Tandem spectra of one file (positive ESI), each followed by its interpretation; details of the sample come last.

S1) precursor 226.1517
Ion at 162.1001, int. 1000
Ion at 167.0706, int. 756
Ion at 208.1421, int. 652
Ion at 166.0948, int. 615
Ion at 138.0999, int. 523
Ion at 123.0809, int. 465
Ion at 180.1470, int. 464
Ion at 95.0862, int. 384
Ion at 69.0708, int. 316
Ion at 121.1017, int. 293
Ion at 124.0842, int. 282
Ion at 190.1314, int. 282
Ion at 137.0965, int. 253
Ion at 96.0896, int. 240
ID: Composition C13H21O3+; not identified further. What was isolated is the M+1 isotope of that ion. Eluted at 11.0 min.

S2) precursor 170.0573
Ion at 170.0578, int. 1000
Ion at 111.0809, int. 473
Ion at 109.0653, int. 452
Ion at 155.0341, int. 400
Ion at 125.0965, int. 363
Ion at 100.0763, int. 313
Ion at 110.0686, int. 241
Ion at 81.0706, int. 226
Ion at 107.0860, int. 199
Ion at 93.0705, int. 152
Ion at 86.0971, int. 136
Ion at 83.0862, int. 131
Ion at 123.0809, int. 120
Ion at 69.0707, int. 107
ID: Small ions: 109.0653 C7H9O+, 93.0705 C7H9+, 86.0971 C5H12N+. Possible markers: 86.0971 (leucine or isoleucine immonium). Eluted at 10.8 min.

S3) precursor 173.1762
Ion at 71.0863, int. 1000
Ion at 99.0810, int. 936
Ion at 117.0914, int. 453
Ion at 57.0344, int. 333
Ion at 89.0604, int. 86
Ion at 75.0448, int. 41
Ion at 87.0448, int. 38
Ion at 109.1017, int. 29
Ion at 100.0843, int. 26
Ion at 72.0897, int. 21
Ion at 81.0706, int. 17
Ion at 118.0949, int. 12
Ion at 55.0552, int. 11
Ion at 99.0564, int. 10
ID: No annotation. Eluted at 11.6 min.

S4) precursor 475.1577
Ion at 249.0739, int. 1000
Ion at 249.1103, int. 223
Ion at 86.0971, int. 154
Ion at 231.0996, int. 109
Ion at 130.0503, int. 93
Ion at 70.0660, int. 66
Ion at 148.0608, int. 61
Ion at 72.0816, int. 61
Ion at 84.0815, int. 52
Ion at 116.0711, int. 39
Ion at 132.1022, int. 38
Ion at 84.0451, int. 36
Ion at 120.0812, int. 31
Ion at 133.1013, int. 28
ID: Tentative formulas, best first: C19H27N2O12+ 0.36. Small ions: 130.0503 C5H8NO3+, 86.0971 C5H12N+, 70.0660 C4H8N+. Possible markers: 86.0971 (leucine or isoleucine immonium). Eluted at 10.5 min.

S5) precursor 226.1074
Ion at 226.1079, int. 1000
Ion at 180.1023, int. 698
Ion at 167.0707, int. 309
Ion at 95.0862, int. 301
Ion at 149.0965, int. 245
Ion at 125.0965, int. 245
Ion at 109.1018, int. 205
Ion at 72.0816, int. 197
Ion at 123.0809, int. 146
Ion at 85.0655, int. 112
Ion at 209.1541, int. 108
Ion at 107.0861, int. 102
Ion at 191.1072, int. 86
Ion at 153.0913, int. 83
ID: Main product ions: 180.1023 C10H14NO2+, 167.0707 C9H11O3+, 95.0862 C7H11+. Tentative composition C11H16NO4+. Eluted at 10.5 min.

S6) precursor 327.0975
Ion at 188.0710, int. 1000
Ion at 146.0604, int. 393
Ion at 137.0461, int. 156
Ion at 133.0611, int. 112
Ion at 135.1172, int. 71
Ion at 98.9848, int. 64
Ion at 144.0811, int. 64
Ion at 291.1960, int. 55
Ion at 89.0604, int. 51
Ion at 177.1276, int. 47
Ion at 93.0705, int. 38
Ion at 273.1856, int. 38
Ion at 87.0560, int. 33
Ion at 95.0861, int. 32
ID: Ion C12H20N2NaO5S+, likely [M+Na]+ of C12H20N2O5S; structure open. This ion alone may not settle the call. Eluted at 10.7 min.

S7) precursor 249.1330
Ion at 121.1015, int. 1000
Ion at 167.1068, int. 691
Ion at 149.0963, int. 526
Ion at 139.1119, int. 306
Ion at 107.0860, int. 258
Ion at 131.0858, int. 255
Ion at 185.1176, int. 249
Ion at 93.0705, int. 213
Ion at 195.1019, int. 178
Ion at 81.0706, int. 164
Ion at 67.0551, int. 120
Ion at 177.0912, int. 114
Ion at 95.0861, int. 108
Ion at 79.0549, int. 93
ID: Ion C11H21O6+, likely [M+H]+ of C11H20O6; structure open. Eluted at 10.1 min.
Chance of each structure for C11H20O6 [M+H]+: 2,3-dihydroxyundecanedioic acid, O=C(O)CCCCCCCC(O)C(O)C(=O)O, p=0.42 | other, p=0.58

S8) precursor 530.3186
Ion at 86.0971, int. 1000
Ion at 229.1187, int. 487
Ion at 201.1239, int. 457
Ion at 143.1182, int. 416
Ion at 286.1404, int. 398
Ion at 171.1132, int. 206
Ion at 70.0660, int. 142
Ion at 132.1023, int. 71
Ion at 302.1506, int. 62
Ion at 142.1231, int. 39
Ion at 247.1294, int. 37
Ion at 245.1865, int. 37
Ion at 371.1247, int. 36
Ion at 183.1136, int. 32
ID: Main product ions: 229.1187 C10H17N2O4+, 201.1239 C9H17N2O3+, 143.1182 C7H15N2O+, 86.0971 C5H12N+. Tentatively CCC(C)C(N)C(=O)NCC(=O)NC(CC(=O)O)C(=O)NC(CC(C)C)C(=O)NC(C(=O)O)C(C)CC or a related isomer (C24H43N5O8, [M+H]+). Eluted at 10.0 min.

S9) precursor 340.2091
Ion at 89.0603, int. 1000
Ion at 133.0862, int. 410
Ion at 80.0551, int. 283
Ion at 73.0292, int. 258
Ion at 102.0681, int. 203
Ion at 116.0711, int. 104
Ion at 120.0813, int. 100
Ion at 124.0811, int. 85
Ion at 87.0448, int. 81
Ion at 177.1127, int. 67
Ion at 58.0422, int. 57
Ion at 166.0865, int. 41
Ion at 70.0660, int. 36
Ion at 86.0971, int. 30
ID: Small ions: 116.0711 C5H10NO2+, 89.0603 C4H9O2+, 73.0292 C3H5O2+. Possible markers: 89.0603 (polyethylene glycol unit). Eluted at 10.2 min.

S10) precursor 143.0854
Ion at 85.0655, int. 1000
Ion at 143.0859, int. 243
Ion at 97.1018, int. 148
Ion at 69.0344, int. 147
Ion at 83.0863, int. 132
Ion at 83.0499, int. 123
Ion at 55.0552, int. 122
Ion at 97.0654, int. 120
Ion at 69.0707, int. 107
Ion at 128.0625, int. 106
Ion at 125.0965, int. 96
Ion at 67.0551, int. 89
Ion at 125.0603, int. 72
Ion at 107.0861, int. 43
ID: Tentative composition C11H11+. May be an in-source fragment. Much of the strong signal is not assigned to this ion. Eluted at 10.9 min.

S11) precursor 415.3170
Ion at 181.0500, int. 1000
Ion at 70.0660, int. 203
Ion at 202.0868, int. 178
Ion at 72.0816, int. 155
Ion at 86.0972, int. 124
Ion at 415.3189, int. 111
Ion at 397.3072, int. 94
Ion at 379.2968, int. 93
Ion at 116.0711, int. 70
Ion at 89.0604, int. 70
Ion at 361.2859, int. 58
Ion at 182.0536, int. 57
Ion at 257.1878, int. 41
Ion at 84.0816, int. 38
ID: Assigned ions: 397.3072 C22H41N2O4+, 202.0868 C12H12NO2+, 181.0500 C9H9O4+, 86.0972 C5H12N+, 72.0816 C4H10N+, 70.0660 C4H8N+. Ion C22H43N2O5+, likely [M+H]+ of C22H42N2O5; structure open. Eluted at 10.0 min.

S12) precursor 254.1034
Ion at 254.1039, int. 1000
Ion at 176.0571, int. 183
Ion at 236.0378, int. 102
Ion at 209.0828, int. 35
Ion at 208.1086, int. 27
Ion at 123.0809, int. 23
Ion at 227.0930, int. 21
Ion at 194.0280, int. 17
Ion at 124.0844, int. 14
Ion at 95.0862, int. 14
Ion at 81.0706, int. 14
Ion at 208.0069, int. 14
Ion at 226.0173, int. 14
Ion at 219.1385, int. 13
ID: Mass differences fit HCN to 227.0930, CH3NO to 209.0828, C6H6 to 176.0571. Small ions: 95.0862 C7H11+, 81.0706 C6H9+. Eluted at 10.6 min.

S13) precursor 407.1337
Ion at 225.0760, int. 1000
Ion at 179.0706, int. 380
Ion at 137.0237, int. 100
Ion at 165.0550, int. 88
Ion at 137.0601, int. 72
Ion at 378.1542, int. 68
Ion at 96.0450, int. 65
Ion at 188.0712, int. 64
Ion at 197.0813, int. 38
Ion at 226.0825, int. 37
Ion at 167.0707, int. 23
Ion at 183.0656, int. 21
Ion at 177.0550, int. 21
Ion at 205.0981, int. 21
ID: Tentative composition C20H23O9+. Eluted at 10.9 min.

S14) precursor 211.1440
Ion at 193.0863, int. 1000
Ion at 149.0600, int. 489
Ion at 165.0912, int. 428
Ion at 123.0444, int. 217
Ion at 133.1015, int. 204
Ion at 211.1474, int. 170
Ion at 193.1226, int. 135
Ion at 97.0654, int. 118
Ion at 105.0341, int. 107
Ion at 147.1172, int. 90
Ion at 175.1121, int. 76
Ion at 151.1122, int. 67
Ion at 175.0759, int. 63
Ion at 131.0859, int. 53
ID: Tentative composition C11H19N2O2+. A better scan would help confirm this. Much of the strong signal is not assigned to this ion. Eluted at 10.5 min.

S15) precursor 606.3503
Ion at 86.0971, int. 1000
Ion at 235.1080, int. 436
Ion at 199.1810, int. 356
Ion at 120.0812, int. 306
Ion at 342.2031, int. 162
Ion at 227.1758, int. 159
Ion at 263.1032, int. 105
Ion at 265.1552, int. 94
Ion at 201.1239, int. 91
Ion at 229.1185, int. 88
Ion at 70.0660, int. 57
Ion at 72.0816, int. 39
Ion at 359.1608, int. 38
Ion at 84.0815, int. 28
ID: Ion C30H48N5O8+, likely [M+H]+ of C30H47N5O8; structure open. Eluted at 10.0 min.
Chance of each structure for C30H47N5O8 [M+H]+: CCC(C)C(NC(=O)C(N)CC(C)C)C(=O)NC(Cc1ccccc1)C(=O)NC(CC(=O)O)C(=O)NC(C(=O)O)C(C)C (in silico), p=0.11 | other, p=0.89

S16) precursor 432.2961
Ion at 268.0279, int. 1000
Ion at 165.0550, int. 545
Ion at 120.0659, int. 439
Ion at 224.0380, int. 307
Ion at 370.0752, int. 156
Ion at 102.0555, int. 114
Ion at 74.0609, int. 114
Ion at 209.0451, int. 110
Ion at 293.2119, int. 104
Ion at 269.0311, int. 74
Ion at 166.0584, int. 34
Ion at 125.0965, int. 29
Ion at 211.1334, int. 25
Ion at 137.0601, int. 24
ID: Tentative composition C22H42NO7+. A better scan would help confirm this. Much of the strong signal is not assigned to this ion. Eluted at 11.3 min.

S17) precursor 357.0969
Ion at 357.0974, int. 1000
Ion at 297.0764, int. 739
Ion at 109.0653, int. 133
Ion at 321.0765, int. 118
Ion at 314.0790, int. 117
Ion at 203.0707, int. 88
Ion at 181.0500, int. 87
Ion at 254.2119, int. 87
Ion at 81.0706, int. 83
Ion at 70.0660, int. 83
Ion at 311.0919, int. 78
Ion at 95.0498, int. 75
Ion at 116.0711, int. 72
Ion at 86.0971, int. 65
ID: Tentative formulas, best first: C14H18ClN4O5+ 0.14. Mass differences fit 2 H2O to 321.0765, CH2O2 to 311.0919, C2H4O2 to 297.0764. Small ions: 109.0653 C7H9O+, 81.0706 C6H9+, 70.0660 C4H8N+. Eluted at 11.2 min.

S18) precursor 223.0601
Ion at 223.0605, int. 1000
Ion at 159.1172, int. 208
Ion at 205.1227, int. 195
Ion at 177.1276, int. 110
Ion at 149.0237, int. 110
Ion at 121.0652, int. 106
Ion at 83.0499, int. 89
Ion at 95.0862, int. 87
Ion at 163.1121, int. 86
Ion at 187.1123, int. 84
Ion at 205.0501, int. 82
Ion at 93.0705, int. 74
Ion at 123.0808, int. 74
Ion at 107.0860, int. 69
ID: Tentative composition C11H11O5+. Eluted at 11.1 min.

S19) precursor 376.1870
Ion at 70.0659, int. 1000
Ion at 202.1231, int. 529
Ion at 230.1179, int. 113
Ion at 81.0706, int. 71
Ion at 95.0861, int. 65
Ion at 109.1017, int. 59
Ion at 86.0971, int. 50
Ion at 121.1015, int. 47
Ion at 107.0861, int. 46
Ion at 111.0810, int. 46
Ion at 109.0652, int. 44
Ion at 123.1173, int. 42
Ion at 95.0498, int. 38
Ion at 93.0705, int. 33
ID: Tentative formulas, best first: C19H26N3O5+ 0.48. Small ions: 95.0861 C7H11+, 81.0706 C6H9+, 70.0659 C4H8N+. Possible markers: 70.0659 (proline immonium). Eluted at 11.1 min.

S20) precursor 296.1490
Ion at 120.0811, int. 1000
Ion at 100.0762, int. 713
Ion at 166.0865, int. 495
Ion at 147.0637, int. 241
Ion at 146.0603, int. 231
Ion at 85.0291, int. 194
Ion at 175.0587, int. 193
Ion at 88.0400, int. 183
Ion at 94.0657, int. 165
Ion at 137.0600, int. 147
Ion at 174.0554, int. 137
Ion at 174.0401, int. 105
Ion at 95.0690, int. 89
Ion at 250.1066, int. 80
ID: Ion C15H22NO5+, likely [M+H]+ of C15H21NO5; structure open. Eluted at 10.3 min.

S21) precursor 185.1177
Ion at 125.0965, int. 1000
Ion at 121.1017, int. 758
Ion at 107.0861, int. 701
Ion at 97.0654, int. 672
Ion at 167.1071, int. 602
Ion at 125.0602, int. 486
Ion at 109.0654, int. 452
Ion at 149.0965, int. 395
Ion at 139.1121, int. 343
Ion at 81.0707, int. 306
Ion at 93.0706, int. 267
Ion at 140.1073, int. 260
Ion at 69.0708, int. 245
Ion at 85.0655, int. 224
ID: Ion C10H17O3+, likely [M+H]+ of C10H16O3; structure open. Eluted at 11.3 min.

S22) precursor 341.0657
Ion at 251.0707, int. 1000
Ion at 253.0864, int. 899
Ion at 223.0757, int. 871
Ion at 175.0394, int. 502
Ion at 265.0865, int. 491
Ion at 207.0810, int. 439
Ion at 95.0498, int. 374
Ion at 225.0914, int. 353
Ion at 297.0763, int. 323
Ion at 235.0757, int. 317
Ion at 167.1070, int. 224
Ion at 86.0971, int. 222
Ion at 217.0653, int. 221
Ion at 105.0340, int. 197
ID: Tentative formulas, best first: C10H17N2O9S+ 0.10. Mass differences fit CO2 to 297.0763. Small ions: 95.0498 C6H7O+, 86.0971 C5H12N+. Possible markers: 86.0971 (leucine or isoleucine immonium). Eluted at 11.0 min.

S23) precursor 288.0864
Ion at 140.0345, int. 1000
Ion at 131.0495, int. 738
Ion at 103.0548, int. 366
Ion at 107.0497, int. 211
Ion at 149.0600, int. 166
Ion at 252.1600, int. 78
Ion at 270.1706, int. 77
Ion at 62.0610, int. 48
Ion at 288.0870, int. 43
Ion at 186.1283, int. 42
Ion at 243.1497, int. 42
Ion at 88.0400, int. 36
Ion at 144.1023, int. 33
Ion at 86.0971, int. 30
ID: Ion C15H14NO5+, likely [M+H]+ of C15H13NO5; structure open. A better scan would help confirm this. Eluted at 10.3 min.
Chance of each structure for C15H13NO5 [M+H]+: O=C(OC(Cc1ccccc1)C(=O)O)c1cccnc1O (in silico), p=0.13 | O=C(O)c1ccc(=O)n(C(Cc2ccccc2)C(=O)O)c1, p=0.08 | other, p=0.79

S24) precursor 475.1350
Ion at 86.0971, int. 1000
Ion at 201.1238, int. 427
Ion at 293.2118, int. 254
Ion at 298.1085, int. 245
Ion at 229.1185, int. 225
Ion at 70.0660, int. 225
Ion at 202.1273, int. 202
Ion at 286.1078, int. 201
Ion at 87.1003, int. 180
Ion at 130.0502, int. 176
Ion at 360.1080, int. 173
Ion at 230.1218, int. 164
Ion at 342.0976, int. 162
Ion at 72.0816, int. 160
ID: Small ions: 130.0502 C5H8NO3+, 86.0971 C5H12N+, 70.0660 C4H8N+. Possible markers: 86.0971 (leucine or isoleucine immonium), 70.0660 (proline immonium). Eluted at 10.0 min.

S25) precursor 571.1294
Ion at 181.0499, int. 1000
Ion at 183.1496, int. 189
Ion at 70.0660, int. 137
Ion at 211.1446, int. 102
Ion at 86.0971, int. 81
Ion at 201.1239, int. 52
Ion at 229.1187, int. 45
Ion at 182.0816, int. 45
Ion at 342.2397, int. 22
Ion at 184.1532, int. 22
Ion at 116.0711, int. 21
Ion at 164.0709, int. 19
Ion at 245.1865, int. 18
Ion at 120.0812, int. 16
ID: Small ions: 86.0971 C5H12N+, 70.0660 C4H8N+. Eluted at 10.1 min.

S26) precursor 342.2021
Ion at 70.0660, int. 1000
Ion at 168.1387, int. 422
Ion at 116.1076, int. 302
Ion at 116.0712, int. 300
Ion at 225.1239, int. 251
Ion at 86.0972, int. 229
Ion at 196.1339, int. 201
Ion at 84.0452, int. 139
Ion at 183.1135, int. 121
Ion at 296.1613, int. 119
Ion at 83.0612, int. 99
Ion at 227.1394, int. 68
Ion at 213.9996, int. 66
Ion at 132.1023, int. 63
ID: Ion C16H28N3O5+, likely [M+H]+ of C16H27N3O5; structure open. A better scan would help confirm this. Eluted at 10.6 min.
Chance of each structure for C16H27N3O5 [M+H]+: CCCCCC(=O)NC(CCC(N)=O)C(=O)N1CCCC1C(=O)O (in silico), p=0.07 | CCCCCC(=O)N1CCCC1C(=O)NC(CCC(N)=O)C(=O)O (in silico), p=0.03 | other, p=0.90

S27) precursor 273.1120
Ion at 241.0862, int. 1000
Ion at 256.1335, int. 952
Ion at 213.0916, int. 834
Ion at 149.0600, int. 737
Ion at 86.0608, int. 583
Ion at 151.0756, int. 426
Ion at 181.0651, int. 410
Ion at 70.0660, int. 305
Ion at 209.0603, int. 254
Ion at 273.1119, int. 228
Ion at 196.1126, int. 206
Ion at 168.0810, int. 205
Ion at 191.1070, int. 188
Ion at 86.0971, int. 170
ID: Mass differences fit CH4O to 241.0862, C2H4O2 to 213.0916. Small ions: 86.0971 C5H12N+, 86.0608 C4H8NO+, 70.0660 C4H8N+. Possible markers: 86.0971 (leucine or isoleucine immonium), 70.0660 (proline immonium). Eluted at 10.5 min.

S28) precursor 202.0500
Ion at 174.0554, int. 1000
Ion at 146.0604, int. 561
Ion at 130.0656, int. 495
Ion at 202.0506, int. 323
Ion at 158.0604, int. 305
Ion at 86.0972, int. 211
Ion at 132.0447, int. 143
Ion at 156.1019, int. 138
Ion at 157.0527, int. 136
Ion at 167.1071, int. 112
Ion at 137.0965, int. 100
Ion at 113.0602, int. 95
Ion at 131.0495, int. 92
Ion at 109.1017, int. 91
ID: Ion C11H8NO3+, likely [M+H]+ of C11H7NO3; structure open. Eluted at 11.3 min.

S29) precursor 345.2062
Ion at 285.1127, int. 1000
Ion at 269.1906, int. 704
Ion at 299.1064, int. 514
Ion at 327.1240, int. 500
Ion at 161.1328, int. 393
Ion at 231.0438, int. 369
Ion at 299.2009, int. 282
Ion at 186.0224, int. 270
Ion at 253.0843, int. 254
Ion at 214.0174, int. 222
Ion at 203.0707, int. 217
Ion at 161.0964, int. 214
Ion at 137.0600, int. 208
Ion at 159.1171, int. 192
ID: Mass differences fit CH2O2 to 299.2009. Small ions: 161.1328 C12H17+, 159.1171 C12H15+. Eluted at 11.4 min.

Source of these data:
Source: Mus musculus
Mass spectrometer: Q-Exactive
Study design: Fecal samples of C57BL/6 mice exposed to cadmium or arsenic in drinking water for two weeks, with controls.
Strain: C57BL/6
Medium: drinking water
Time: 2 weeks exposure
Material: feces
Method: nanoLC Q-Exactive positive DDA
Data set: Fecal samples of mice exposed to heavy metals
